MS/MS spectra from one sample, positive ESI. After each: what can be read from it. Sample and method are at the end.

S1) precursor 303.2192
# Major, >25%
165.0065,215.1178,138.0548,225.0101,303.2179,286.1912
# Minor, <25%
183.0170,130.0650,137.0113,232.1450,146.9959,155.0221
Low-mass fragments fit 130.0650 C9H8N+. Commonly read as 130.0650 (indole methylene), though other structures fit. Formula: undetermined. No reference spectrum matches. It comes off at 37 s.

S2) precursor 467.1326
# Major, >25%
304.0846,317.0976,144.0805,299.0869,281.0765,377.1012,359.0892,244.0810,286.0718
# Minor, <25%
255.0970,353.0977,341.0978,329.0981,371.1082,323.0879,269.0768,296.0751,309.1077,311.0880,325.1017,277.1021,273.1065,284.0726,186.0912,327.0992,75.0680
Low-mass fragments fit 144.0805 C10H10N+. Ranked ion formulas (unconfirmed): C17H27N2O11S+ (score 0.83, explains 100%). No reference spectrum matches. It comes off at 29 s.

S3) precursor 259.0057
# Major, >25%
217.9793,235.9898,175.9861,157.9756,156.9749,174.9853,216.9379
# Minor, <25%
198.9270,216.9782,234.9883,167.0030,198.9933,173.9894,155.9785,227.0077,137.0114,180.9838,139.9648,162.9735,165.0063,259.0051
Reads as inorganic or metal-containing ion. Confidence 0.65. It comes off at 23 s.

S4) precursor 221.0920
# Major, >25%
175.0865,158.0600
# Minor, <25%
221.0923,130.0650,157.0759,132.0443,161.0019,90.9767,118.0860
Neutral losses: CH2O2 to 175.0865. [M+H]+ of C11H12N2O3; best candidate, uncertain: Oxindolylalanine, NC(CC1C(=O)Nc2ccccc21)C(=O)O. Confidence 0.64. It comes off at 39 s.
Chance of each structure for C11H12N2O3 [M+H]+: Oxindolylalanine, NC(CC1C(=O)Nc2ccccc21)C(=O)O: 64%; O=C(O)C1CC2c3ccccc3NOC2N1: 4%; 2-(3-amino-2-oxo-3,4-dihydro-1H-quinolin-4-yl)acetic acid, NC1C(=O)Nc2ccccc2C1CC(=O)O: 4%; O=C(O)C1CC2(O)c3ccccc3NC2N1: 3%; something else: 25%

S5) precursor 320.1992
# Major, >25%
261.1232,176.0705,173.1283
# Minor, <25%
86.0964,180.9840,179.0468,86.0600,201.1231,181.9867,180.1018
Low-mass fragments fit 173.1283 C8H17N2O2+, 86.0964 C5H12N+, 86.0600 C4H8NO+. Formula: undetermined. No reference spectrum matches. It comes off at 33 s.

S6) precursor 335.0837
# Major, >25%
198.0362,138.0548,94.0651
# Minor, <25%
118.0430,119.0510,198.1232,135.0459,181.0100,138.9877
Low-mass fragments fit 138.0548 C7H8NO2+, 94.0651 C6H8N+. Ranked ion formulas (unconfirmed): C11H19N4O4S2+ (score 0.13, explains 85%). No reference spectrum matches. It comes off at 29 s.

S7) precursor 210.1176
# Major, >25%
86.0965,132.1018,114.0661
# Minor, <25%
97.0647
Low-mass fragments fit 132.1018 C6H14NO2+, 86.0965 C5H12N+. Commonly read as 86.0965 (leucine or isoleucine immonium), though other structures fit. Formula: undetermined. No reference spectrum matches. It comes off at 29 s.

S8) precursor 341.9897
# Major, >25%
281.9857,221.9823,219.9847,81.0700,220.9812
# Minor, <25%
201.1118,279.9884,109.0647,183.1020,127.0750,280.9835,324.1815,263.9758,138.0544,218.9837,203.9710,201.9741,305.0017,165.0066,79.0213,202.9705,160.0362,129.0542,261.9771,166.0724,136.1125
Low-mass fragments fit 109.0647 C7H9O+, 81.0700 C6H9+. Formula: undetermined. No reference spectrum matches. It comes off at 29 s.

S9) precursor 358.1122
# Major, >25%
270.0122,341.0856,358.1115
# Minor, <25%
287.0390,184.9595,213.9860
Neutral losses: NH3 to 341.0856. Likely formula C15H24BrN3O2 ([M+H]+, ion C15H25BrN3O2+). Confidence 0.80. It comes off at 38 s.
Chance of each structure for C15H24BrN3O2 [M+H]+: NCCCCNCCCNC(=O)COc1ccc(Br)cc1 (in silico): 13%; COc1ccc(Br)c(C(=O)NCCCNCCCCN)c1 (in silico): 7%; something else: 80%

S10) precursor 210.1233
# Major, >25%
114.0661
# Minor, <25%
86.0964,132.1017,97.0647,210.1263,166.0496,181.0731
Likely formula C10H15N3O2 ([M+H]+, ion C10H16N3O2+). Confidence 0.79. It comes off at 32 s.

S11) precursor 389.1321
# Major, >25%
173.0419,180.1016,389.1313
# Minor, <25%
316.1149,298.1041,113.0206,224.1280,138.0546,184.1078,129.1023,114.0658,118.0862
Likely formula C17H22N2O7 ([M+Na]+, ion C17H22N2NaO7+). Confidence 0.88. It comes off at 33 s.
Chance of each structure for C17H22N2O7 [M+Na]+: O=C(O)C1Cc2c([nH]c3ccccc23)C(C(O)C(O)C(O)C(O)CO)N1: 49%; Tryptophan 2-C-mannoside, NC(Cc1c(C2OC(CO)C(O)C(O)C2O)[nH]c2ccccc12)C(=O)O: 15%; CCC(O)C(O)(O)C(O)(O)C1NC(C(=O)O)Cc2c1[nH]c1ccccc21: 4%; something else: 32%

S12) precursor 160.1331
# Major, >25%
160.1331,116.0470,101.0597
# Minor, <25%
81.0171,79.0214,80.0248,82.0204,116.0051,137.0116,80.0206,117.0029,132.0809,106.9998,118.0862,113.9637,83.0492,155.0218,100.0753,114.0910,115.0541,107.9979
Neutral losses: C3H9N to 101.0597. Tentative composition C8H18NO2+. The call may need more than this one scan. It comes off at 34 s.

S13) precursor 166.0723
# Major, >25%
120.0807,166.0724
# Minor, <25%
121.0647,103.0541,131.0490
Tentative composition C6H8N5O+. Much of the strong signal is not assigned to this ion. It comes off at 38 s.

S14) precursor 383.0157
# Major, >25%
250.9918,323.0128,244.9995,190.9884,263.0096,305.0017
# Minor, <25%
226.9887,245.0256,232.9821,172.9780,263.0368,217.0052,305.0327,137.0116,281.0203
Ranked ion formulas (unconfirmed): C12H10F3N2O7S+ (score 0.39, explains 100%). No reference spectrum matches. It comes off at 26 s.

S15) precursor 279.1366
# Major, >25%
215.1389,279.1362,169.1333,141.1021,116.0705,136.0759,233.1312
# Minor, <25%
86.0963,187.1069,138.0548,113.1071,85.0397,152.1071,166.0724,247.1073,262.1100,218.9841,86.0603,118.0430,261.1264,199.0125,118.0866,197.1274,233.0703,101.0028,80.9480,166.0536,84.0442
Neutral losses: CH2O2 to 233.1312. Tentative composition C14H19N2O4+. It comes off at 36 s.

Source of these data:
Species: Tunicata
MS platform: 6545 Q-TOF LC/MS
Preparation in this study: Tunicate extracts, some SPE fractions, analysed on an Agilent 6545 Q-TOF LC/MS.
Material: tunicate
Method: Agilent 6545 Q-TOF LC/MS
Study: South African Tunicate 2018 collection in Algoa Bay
